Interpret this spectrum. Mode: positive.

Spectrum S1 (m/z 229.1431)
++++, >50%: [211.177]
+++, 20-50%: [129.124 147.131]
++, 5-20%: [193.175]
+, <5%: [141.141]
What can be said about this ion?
Composition C12H21O4+; not identified further. A better scan would help confirm this. Some main peaks are unassigned, so the spectrum may be mixed. RT 6.4 min.

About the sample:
Organism or sample type: Homo sapiens
Mass spectrometer: LTQ Orbitrap Velos (Thermo Scientific)
Sample: material: maternal plasma
Dataset: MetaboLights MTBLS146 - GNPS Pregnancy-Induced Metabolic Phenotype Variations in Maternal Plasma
